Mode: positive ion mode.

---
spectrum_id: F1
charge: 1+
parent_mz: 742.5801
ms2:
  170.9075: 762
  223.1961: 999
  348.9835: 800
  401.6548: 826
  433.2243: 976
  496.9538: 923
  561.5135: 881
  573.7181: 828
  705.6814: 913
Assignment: Composition C42H80NO9+; not identified further. A better scan would help confirm this. Much of the strong signal is not assigned to this ion. Observed at 17.8 min. Collision energy 25.

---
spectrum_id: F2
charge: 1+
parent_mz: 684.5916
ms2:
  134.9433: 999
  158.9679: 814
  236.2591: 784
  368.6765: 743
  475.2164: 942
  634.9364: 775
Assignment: Reads as inorganic or metal-containing ion. Observed at 20.9 min. Collision energy 25.

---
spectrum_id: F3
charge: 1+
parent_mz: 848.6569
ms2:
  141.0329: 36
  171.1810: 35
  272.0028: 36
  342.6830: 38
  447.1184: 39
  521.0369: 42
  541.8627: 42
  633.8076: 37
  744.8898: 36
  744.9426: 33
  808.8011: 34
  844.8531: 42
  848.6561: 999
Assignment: Best ion formula, uncertain: C48H91NNaO9+. Another ion of the same compound would help confirm this. Observed at 21.5 min. Collision energy 25.

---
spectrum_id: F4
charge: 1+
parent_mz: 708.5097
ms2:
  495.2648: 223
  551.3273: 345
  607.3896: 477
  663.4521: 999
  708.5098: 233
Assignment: Formula candidates: C44H71NO4P+ 0.16. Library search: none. Observed at 19.7 min. Collision energy 25.

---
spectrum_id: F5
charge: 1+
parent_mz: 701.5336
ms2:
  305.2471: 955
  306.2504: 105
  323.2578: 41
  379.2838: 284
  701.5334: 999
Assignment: Composition C43H73O7+; not identified further. Observed at 19.3 min. Collision energy 25.

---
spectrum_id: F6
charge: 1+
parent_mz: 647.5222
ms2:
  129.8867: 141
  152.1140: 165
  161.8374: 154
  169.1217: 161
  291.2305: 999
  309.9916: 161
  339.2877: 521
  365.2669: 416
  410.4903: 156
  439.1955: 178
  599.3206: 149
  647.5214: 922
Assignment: Formula candidates: C40H71O6+ 0.28. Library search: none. Observed at 20.2 min. Collision energy 25.

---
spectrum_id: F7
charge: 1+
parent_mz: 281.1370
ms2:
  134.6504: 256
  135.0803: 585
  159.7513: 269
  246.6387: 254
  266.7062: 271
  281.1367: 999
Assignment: Composition C15H21O5+; not identified further. A better scan would help confirm this. Observed at 3.5 min. Collision energy 25.

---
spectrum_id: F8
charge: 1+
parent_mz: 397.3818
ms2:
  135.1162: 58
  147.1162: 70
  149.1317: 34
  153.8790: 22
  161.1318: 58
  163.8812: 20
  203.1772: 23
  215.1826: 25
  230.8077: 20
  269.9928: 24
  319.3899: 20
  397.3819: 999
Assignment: Best ion formula, uncertain: C29H49+. Likely class: Steroids and steroid derivatives. Observed at 14.4 min. Collision energy 25.
Assigned peaks: 397.3819 C29H49+ precursor; 161.1318 C12H17+; 149.1317 C11H17+; 147.1162 C11H15+; 135.1162 C10H15+

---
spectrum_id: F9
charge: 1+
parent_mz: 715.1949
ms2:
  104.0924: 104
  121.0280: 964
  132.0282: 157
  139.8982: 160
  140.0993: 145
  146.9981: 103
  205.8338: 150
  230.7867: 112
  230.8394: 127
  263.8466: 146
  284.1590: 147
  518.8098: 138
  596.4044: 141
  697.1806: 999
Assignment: Precursor loses H2O to 697.1806. Formula: undetermined. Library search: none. Observed at 13.4 min. Collision energy 25.

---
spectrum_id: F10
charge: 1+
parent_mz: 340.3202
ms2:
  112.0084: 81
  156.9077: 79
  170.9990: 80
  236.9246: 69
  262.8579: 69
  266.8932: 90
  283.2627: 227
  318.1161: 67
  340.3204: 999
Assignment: Best ion formula, uncertain: C21H42NO2+. Observed at 9.9 min. Collision energy 25.

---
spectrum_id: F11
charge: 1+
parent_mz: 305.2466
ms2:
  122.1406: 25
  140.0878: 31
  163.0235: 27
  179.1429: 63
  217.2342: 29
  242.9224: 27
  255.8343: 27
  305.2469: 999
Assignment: Best ion formula, uncertain: C20H33O2+. May be an in-source fragment. Observed at 19.4 min. Collision energy 25.

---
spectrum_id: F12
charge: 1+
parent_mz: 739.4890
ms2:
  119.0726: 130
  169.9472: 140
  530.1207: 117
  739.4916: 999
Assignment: Composition C43H72KO7+; not identified further. Another ion of the same compound would help confirm this. Observed at 19.5 min. Collision energy 25.

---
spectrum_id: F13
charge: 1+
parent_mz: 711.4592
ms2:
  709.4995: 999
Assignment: Best ion formula, uncertain: C41H68KO7+. Another ion of the same compound would help confirm this. Much of the strong signal is not assigned to this ion. Observed at 18.9 min. Collision energy 25.

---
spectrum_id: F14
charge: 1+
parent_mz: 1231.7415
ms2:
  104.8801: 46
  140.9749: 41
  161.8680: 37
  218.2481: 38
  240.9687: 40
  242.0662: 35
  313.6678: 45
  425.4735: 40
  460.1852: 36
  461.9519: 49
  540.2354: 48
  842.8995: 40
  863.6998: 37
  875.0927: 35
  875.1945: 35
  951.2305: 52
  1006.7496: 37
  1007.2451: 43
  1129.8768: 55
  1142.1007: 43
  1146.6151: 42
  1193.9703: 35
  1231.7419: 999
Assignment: Best ion formula, uncertain: C61H105KN10NaO12+. Another ion of the same compound would help confirm this. Observed at 17.2 min. Collision energy 25.

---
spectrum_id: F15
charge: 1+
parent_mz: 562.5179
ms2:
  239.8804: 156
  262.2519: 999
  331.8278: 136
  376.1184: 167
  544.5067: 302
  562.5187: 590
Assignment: Ion C36H68NO3+, likely [M+H]+ of C36H67NO3; structure open. Observed at 17.7 min. Collision energy 25.
Assigned peaks: 562.5187 C36H68NO3+ precursor; 544.5067 C36H66NO2+; 262.2519 C18H32N+

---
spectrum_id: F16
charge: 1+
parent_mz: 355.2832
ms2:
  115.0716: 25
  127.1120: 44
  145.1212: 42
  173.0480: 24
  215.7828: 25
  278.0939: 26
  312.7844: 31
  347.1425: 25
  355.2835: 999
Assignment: Best ion formula, uncertain: C21H39O4+. Observed at 18.1 min. Collision energy 25.

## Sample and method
Organism or sample type: Hevea guianensis
Acquired on: Thermo LTQ XL
Method: positive mode, reversed phase C18
Material: latex
Sample: chromatography: Reversed phase; CERI L-column3 C18 Metal-Free column (100 x 2mm, 2µm)
Data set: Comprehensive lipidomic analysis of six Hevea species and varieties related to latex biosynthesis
